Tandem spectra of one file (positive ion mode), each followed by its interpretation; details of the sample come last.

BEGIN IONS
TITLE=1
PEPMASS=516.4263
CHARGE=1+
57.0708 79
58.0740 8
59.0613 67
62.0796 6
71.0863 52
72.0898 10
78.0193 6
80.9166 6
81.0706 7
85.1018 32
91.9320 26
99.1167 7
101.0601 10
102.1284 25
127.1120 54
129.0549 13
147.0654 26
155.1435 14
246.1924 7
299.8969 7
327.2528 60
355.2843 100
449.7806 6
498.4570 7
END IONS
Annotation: Ion formula probably C29H58NO6+. The call may need more than this one scan. Observed at 348 s.
Assigned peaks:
  m/z 57.0708 C4H9+
  m/z 71.0863 C5H11+
  m/z 81.0706 C6H9+
  m/z 85.1018 C6H13+
  m/z 99.1167 C7H15+
  m/z 101.0601 C5H9O2+
  m/z 127.1120 C8H15O+
  m/z 129.0549 C6H9O3+
  m/z 147.0654 C6H11O4+
  m/z 155.1435 C10H19O+
  m/z 327.2528 C19H35O4+
  m/z 355.2843 C21H39O4+

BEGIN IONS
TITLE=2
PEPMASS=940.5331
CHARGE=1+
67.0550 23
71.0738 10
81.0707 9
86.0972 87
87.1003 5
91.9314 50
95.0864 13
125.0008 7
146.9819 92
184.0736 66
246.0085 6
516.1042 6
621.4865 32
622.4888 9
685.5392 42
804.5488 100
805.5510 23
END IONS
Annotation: Small ions: 95.0864 C7H11+, 86.0972 C5H12N+, 81.0707 C6H9+, 67.0550 C5H7+. Observed at 722 s.

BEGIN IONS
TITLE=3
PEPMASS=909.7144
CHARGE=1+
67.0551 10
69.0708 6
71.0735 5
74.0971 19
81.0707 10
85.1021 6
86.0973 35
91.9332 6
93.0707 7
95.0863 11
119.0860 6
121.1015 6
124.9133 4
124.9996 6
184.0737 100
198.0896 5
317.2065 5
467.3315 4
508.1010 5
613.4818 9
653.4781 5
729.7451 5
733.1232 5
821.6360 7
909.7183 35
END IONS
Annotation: Small ions: 121.1015 C9H13+, 119.0860 C9H11+, 95.0863 C7H11+, 93.0707 C7H9+, 86.0973 C5H12N+, 85.1021 C6H13+, 81.0707 C6H9+, 74.0971 C4H12N+, 69.0708 C5H9+, 67.0551 C5H7+. Observed at 881 s.

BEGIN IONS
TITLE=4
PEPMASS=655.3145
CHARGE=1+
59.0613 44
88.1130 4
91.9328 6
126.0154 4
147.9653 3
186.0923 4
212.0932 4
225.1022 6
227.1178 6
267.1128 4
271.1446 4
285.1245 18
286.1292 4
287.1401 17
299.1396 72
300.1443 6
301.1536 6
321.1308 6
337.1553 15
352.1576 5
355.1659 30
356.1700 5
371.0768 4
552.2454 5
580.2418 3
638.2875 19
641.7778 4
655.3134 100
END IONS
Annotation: Candidate ion formulas, none certain: C40H44N2NaO5+, score 0.64; C37H43N4O7+, score 0.13. The first would be C40H44N2O5 as [M+Na]+. Assuming C40H44N2NaO5+: peaks explained: 638.2875 C40H41NNaO5+, 352.1576 C21H22NO4+, 321.1308 C24H17O+, 301.1536 C15H22N2NaO3+, 212.0932 C10H14NO4+, 186.0923 C12H12NO+, 88.1130 C5H14N+, 59.0613 C2H7N2+. Observed at 113 s.

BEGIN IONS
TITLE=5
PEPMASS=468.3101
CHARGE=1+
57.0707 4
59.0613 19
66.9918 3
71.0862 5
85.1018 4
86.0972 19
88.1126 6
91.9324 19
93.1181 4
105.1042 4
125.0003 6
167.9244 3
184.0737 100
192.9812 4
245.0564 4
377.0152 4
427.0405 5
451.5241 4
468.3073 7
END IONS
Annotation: The ion is C22H47NO7P+. Likely class: Glycerophospholipids. This scan alone may not settle the call. Observed at 171 s.
Assigned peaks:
  m/z 71.0862 C5H11+
  m/z 86.0972 C5H12N+
  m/z 88.1126 C5H14N+
  m/z 125.0003 C2H6O4P+
  m/z 184.0737 C5H15NO4P+
  m/z 468.3073 C22H47NO7P+ precursor

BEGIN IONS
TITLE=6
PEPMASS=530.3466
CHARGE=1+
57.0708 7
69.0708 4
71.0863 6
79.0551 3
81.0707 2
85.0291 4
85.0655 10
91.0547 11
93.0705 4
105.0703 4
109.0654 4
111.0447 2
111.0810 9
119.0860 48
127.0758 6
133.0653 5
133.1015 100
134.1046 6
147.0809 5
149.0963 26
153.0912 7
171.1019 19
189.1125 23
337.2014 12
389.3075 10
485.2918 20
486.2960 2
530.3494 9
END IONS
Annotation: C31H48NO6+; most likely C31H44O6 as [M+NH4]+. No structure assigned. Likely class: Benzene and substituted derivatives. This scan alone may not settle the call. Observed at 234 s.
Assigned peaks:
  m/z 57.0708 C4H9+
  m/z 69.0708 C5H9+
  m/z 71.0863 C5H11+
  m/z 85.0291 C4H5O2+
  m/z 85.0655 C5H9O+
  m/z 91.0547 C7H7+
  m/z 105.0703 C8H9+
  m/z 109.0654 C7H9O+
  m/z 111.0810 C7H11O+
  m/z 119.0860 C9H11+
  m/z 127.0758 C7H11O2+
  m/z 133.0653 C9H9O+
  m/z 133.1015 C10H13+
  m/z 147.0809 C10H11O+
  m/z 149.0963 C10H13O+
  m/z 153.0912 C9H13O2+
  m/z 171.1019 C9H15O3+
  m/z 189.1125 C9H17O4+
  m/z 337.2014 C19H29O5+
  m/z 389.3075 C25H41O3+
  m/z 485.2918 C29H41O6+ (C2H7N lost)
  m/z 530.3494 C31H48NO6+ precursor

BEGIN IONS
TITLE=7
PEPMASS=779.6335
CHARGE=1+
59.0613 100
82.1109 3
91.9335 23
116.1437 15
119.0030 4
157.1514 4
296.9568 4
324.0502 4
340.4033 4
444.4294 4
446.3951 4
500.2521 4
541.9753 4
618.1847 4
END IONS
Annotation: Small ions: 116.1437 C7H18N+, 59.0613 C2H7N2+. Observed at 331 s.

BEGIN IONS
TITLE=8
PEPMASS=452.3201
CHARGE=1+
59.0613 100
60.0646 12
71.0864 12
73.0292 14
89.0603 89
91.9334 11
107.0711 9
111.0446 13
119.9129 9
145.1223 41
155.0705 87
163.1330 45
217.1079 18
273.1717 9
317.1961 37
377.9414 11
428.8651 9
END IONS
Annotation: The ion is C22H46NO8+. Observed at 428 s.
Assigned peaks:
  m/z 71.0864 C5H11+
  m/z 73.0292 C3H5O2+
  m/z 89.0603 C4H9O2+
  m/z 107.0711 C4H11O3+
  m/z 111.0446 C6H7O2+
  m/z 145.1223 C8H17O2+
  m/z 155.0705 C8H11O3+
  m/z 163.1330 C8H19O3+
  m/z 217.1079 C10H17O5+

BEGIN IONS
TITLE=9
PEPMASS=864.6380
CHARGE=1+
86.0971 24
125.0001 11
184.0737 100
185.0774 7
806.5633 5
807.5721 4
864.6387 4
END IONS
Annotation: Likely the lipid PC 42:6 (C50H88NO8P, [M+H]+). The selected precursor is its M+2 isotope peak. Observed at 800 s.

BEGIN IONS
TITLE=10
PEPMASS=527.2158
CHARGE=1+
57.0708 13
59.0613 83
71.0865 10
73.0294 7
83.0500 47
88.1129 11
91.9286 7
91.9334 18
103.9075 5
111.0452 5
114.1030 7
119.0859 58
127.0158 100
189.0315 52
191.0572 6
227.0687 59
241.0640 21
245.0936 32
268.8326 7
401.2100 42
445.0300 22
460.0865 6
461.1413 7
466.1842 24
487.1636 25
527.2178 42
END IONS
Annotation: C22H41O10P2+; most likely C22H40O10P2 as [M+H]+. No structure assigned. Observed at 136 s.
Structure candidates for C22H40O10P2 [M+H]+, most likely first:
  COP(=O)(OC)OCC(CO)(CO)COP(=O)(OC)Oc1ccc(C(C)(C)C)cc1C(C)(C)C (in silico) 13%
  COP(=O)(OC)OCC(CO)(CO)COP(=O)(OC)Oc1c(C(C)(C)C)cccc1C(C)(C)C (in silico) 4%
  something else 83%
Assigned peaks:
  m/z 57.0708 C4H9+
  m/z 71.0865 C5H11+
  m/z 73.0294 C3H5O2+
  m/z 83.0500 C5H7O+
  m/z 111.0452 C6H7O2+
  m/z 119.0859 C9H11+
  m/z 127.0158 C2H8O4P+
  m/z 189.0315 C7H10O4P+
  m/z 191.0572 C7H11O6+
  m/z 227.0687 C7H16O6P+
  m/z 241.0640 C11H14O4P+
  m/z 245.0936 C11H18O4P+
  m/z 401.2100 C20H34O6P+
  m/z 527.2178 C22H41O10P2+ precursor

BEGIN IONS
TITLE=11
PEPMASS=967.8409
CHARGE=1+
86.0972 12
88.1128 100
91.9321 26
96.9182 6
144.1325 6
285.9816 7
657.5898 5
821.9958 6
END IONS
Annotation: Ion formula probably C61H111N2O6+. This ion alone may not settle the call. Observed at 989 s.
Assigned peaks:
  m/z 86.0972 C5H12N+
  m/z 88.1128 C5H14N+
  m/z 657.5898 C43H77O4+

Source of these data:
Sample origin: Homo sapiens
Instrument: Q-Exactive
Study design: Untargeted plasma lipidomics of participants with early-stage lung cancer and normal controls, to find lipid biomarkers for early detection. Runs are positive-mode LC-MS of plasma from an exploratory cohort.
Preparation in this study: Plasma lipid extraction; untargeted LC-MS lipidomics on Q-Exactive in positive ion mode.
Clinical group: early-stage lung cancer
Material: plasma
Method: positive mode LC-MS, Q-Exactive
Title: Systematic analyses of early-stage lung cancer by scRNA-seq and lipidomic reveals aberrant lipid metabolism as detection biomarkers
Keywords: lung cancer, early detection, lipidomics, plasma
